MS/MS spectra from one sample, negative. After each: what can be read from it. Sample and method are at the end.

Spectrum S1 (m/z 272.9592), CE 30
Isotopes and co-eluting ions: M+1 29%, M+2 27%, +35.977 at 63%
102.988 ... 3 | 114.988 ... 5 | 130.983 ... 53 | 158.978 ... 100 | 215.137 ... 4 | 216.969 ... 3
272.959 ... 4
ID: Likely inorganic or metal-containing ion. RT 603 s.

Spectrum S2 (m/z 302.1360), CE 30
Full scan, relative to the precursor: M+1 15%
71.012 ... 20 [C3H3O2-] | 99.055 ... 9 [C4H7N2O-] | 100.039 ... 9 [C4H6NO2-] | 117.066 ... 9 [C4H9N2O2-] | 140.070 ... 3 | 182.093 ... 26 [C8H12N3O2-]
186.124 ... 25 [C8H16N3O2-] | 200.103 ... 13 [C8H14N3O3-] | 201.087 ... 8 [C8H13N2O4-] | 212.104 ... 15 | 213.086 ... 2 | 238.878 ... 3
240.135 ... 16 [C11H18N3O3- loss of CH2O3] | 258.146 ... 3 | 284.125 ... 100 | 302.136 ... 18 [C12H20N3O6- precursor]
ID: Ion formula probably C12H20N3O6-. RT 603 s.

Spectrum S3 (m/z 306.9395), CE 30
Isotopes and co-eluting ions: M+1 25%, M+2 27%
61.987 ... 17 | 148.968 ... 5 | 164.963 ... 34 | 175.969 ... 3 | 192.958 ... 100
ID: Likely inorganic or metal-containing ion. RT 604 s.

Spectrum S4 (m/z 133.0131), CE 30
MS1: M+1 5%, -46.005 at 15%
71.013 ... 76 [C3H3O2- loss of CH2O3] | 96.104 ... 8 | 115.003 ... 100 [C4H3O4- loss of H2O] | 133.013 ... 20 [C4H5O5- precursor]
ID: Ion formula probably C4H5O5-. RT 604 s.

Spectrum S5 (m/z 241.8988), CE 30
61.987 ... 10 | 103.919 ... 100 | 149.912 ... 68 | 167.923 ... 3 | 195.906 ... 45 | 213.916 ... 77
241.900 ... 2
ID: Likely inorganic or metal-containing ion. RT 604 s.

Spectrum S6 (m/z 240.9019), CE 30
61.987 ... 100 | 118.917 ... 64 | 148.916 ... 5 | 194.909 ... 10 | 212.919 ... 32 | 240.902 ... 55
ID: Likely inorganic or metal-containing ion. RT 604 s.

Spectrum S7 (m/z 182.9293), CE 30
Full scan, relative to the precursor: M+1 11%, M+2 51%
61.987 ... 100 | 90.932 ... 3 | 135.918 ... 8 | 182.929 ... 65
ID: Likely inorganic or metal-containing ion. This scan alone may not settle the call. RT 605 s.

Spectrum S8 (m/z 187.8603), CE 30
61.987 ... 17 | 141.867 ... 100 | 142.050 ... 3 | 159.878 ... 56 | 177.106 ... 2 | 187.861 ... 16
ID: Likely inorganic or metal-containing ion. RT 605 s.

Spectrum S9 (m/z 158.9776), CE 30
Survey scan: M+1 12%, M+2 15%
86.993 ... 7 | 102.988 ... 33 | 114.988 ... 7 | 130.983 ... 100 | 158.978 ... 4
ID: Likely magnesium adduct ion: MgC3H3O6-. RT 605 s.

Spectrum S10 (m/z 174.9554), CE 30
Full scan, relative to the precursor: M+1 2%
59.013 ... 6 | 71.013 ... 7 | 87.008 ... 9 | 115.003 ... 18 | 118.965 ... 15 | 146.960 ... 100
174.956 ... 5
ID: Likely inorganic or metal-containing ion. RT 606 s.

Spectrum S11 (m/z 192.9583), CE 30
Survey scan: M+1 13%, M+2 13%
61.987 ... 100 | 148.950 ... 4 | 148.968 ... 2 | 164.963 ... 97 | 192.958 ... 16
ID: Likely inorganic or metal-containing ion. This scan alone may not settle the call. RT 606 s.

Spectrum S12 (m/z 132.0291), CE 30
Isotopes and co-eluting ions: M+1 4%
88.039 ... 100 [C3H6NO2- loss of CO2] | 96.048 ... 11 | 115.003 ... 27 [C4H3O4- loss of NH3] | 132.029 ... 47 [C4H6NO4- precursor]
ID: Ion C4H6NO4-, likely [M-H]- of C4H7NO4; structure open. RT 607 s.
Ranked candidates for C4H7NO4 [M-H]-: Aspartic acid, NC(CC(=O)O)C(=O)O, p=47%; Iminodiacetic acid, O=C(O)CNCC(=O)O, p=8%; something else, p=45%

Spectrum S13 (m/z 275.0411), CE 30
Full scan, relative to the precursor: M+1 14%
50.952 ... 3 | 85.028 ... 10 [C4H5O2-] | 111.009 ... 3 | 113.023 ... 10 [C5H5O3-] | 125.023 ... 15 [C6H5O3-] | 127.003 ... 24 [C5H3O4-]
130.983 ... 12 | 132.980 ... 6 | 135.007 ... 3 | 141.018 ... 4 | 151.003 ... 6 | 158.978 ... 18 [CH3O9-]
159.978 ... 3 | 160.975 ... 17 | 169.013 ... 5 [C7H5O5-] | 178.998 ... 100 | 185.009 ... 22 [C7H5O6- loss of C3H6O3] | 205.804 ... 4
239.019 ... 6 [C10H7O7- loss of 2 H2O] | 275.042 ... 36
ID: Ion formula probably C10H11O9-. RT 607 s.

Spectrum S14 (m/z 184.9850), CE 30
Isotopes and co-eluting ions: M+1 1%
61.987 ... 8 | 78.958 ... 63 [O3P-] | 96.968 ... 100 [H2O4P- loss of C3H4O3] | 184.985 ... 13 [C3H6O7P- precursor]
ID: Tentatively 3-phosphoglyceric acid, O=C(O)C(O)COP(=O)(O)O (C3H7O7P, [M-H]-). RT 607 s.
Ranked candidates for C3H7O7P [M-H]-: 3-phosphoglyceric acid, O=C(O)C(O)COP(=O)(O)O, p=51%; 2-phosphoglyceric acid, O=C(O)C(CO)OP(=O)(O)O, p=18%; phosphono 2,3-dihydroxypropanoate, O=C(OP(=O)(O)O)C(O)CO, p=9%; something else, p=22%

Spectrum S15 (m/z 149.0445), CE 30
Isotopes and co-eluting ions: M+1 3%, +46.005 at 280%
52.948 ... 12 | 61.987 ... 47 | 71.012 ... 13 [C3H3O2- loss of C2H6O3] | 89.023 ... 100 [C3H5O3- loss of C2H4O2] | 97.892 ... 13 | 149.045 ... 21 [C5H9O5- precursor]
ID: Ion formula probably C5H9O5-. RT 608 s.

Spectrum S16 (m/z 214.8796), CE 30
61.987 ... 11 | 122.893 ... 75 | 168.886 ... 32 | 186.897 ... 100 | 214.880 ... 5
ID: Likely inorganic or metal-containing ion. RT 608 s.

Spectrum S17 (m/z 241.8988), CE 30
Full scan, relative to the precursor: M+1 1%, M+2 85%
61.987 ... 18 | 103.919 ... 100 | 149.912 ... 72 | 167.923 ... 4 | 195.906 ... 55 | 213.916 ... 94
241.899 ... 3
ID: Likely inorganic or metal-containing ion. RT 608 s.

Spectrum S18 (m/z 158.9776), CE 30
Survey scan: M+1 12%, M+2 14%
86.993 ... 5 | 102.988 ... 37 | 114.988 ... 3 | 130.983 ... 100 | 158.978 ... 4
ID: Likely magnesium adduct ion: MgC3H3O6-. RT 608 s.

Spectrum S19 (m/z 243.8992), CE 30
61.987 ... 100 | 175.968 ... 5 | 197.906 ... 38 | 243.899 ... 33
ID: Likely inorganic or metal-containing ion. This scan alone may not settle the call. RT 609 s.

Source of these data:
Organism: Arabidopsis thaliana
Mass spectrometer: Thermo Q Exactive HF hybrid Orbitrap
This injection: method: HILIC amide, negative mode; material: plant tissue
Data set: Arabidopsis Nit1 knockout metabolomics
